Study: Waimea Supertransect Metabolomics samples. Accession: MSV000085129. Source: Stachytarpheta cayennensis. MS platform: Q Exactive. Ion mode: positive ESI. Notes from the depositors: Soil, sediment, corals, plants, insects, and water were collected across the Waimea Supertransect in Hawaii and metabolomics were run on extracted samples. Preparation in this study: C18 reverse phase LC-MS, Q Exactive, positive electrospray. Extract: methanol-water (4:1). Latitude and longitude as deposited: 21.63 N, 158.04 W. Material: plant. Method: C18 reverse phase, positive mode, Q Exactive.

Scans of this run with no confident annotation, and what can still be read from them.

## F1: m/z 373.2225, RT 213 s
81.0705=59 C6H9+
83.0497=26
83.0861=25
85.0290=36
93.0703=31
95.0860=167 C7H11+
99.0810=31
105.0703=32
107.0858=133 C8H11+
109.0651=34
109.1015=663 C8H13+
119.0857=391 C9H11+
121.1015=106 C9H13+
123.0808=74 C8H11O+
123.1170=53 C9H15+
133.1012=184 C10H13+
135.1168=999 C10H15+
137.0600=34
137.0961=110 C9H13O+
149.1324=72 C11H17+
151.0385=85 C8H7O3+
151.1121=36
151.1480=82 C11H19+
165.1639=35
167.0703=29
175.1481=559 C13H19+
177.0548=26
193.1586=551 C13H21O+
201.0551=65 C12H9O3+
211.1692=218 C13H23O2+
ID: Likely formula C19H32O7 ([M+H]+, ion C19H33O7+). Class: Fatty Acyls. Estimated probability 0.97.
Possible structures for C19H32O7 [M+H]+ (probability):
  CC1=CC(=O)CC(C)(C)C1CCC(C)OC1OC(CO)C(O)C(O)C1O 0.12
  other 0.88

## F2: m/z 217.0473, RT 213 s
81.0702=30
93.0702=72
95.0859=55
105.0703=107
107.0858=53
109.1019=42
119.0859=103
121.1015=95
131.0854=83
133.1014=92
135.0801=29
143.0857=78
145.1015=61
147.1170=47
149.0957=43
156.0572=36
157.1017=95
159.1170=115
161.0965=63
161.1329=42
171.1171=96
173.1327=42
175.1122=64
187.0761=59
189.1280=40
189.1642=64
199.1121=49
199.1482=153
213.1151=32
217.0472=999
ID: Tentative composition C10H10NaO4+. This scan alone may not settle the call.

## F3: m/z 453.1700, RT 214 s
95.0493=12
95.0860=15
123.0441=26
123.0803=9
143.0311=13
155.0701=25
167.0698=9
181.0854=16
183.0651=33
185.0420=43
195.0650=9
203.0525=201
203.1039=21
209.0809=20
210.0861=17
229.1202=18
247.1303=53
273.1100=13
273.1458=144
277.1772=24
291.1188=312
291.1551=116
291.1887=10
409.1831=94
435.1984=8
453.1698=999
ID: Losses from the precursor: C6H10O5 to 291.1188. By mass alone: 155.0701 C8H11O3+, 123.0441 C7H7O2+. Formula: undetermined. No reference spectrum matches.

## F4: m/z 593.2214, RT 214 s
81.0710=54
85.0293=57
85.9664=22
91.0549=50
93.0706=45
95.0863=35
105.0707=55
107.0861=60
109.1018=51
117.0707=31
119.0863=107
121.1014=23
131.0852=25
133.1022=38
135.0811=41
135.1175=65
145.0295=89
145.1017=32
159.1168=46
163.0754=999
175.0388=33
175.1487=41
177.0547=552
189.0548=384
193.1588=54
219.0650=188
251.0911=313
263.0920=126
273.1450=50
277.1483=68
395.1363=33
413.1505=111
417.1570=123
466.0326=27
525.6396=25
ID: By mass alone: 135.1175 C10H15+, 109.1018 C8H13+, 107.0861 C8H11+. Formula: undetermined. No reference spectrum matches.

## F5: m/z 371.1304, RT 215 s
85.0290=52 C4H5O2+
91.0549=32 C7H7+
93.0704=67 C7H9+
95.0863=20
105.0707=25
107.0859=61 C8H11+
119.0863=27
121.0650=118 C8H9O+
121.1015=78 C9H13+
131.0860=34 C10H11+
133.0657=25
133.1013=136 C10H13+
135.0806=56 C9H11O+
135.1167=38 C10H15+
137.0601=24
137.0959=41 C9H13O+
145.1017=21
147.1169=262 C11H15+
149.0598=209 C9H9O2+
149.0961=36 C10H13O+
149.1324=70 C11H17+
151.1126=22
159.0439=53 C10H7O2+
167.0705=70 C9H11O3+
173.1326=114 C13H17+
177.0547=340 C10H9O3+
191.0702=246 C11H11O3+
191.1431=772 C13H19O+
195.0654=74 C10H11O4+
209.0807=50 C11H13O4+
217.0872=28
285.1313=56 C12H22NaO6+ (loss of C3H2O3)
327.1414=376 C14H24NaO7+ (loss of CO2)
339.1132=38
353.1398=18
371.1322=999 precursor
ID: Likely formula C15H24O9 ([M+Na]+, ion C15H24NaO9+). This ion alone may not settle the call. Estimated probability 0.87.

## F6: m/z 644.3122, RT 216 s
79.0549=54 C6H7+
81.0705=306 C6H9+
85.0291=45 C4H5O2+
91.0548=65 C7H7+
93.0704=198 C7H9+
95.0860=511 C7H11+
105.0703=312 C8H9+
107.0859=472 C8H11+
109.1015=422 C8H13+
119.0858=307 C9H11+
121.1014=169 C9H13+
123.1170=114 C9H15+
133.1013=208 C10H13+
135.1169=115 C10H15+
141.0182=40
147.1169=479 C11H15+
149.1326=27
151.1115=23
159.0288=35
161.1325=189 C12H17+
163.1481=117 C12H19+
175.1481=102 C13H19+
203.1795=999 C15H23+
221.1900=60 C15H25O+
ID: Tentative composition C27H50NO16+. This ion alone may not settle the call. Estimated probability 0.74.

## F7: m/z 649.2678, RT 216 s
85.0286=11
147.0443=11
151.0005=58 C5H4NaO4+
155.0324=27 C5H8NaO4+
181.0111=34 C6H6NaO5+
197.0066=12
199.0217=78 C6H8NaO6+
215.0170=12
217.0327=40 C6H10NaO7+
233.0278=44 C6H10NaO8+
235.0421=104 C6H12NaO8+
243.1728=24 C15H24NaO+
245.1888=33 C15H26NaO+
261.1824=104 C15H26NaO2+
340.9188=10
380.2338=11
401.1947=33
403.2086=67 C21H32NaO6+
419.2036=65 C21H32NaO7+
421.2197=22 C21H34NaO7+
437.2144=155 C21H34NaO8+
439.2301=340 C21H36NaO8+
455.2248=250 C21H36NaO9+
467.4266=9
529.1541=9
544.0917=10
613.2484=50
631.2587=83 C27H44NaO15+ (loss of H2O)
649.2679=999 precursor
ID: Likely formula C27H46O16 ([M+Na]+, ion C27H46NaO16+). Estimated probability 0.71.

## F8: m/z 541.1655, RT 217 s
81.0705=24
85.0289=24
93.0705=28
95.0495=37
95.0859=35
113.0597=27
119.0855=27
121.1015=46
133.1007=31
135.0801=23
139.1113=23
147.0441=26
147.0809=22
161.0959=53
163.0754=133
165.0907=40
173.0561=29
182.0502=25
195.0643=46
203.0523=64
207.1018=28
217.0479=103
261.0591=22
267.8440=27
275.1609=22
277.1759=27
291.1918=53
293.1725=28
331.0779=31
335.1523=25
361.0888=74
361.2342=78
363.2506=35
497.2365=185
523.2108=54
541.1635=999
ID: By mass alone: 173.0561 C6H9N2O4+, 161.0959 C11H13O+, 121.1015 C9H13+, 119.0855 C9H11+, 113.0597 C6H9O2+, 95.0859 C7H11+, 95.0495 C6H7O+, 93.0705 C7H9+, 85.0289 C4H5O2+, 81.0705 C6H9+. Formula: undetermined. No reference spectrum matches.
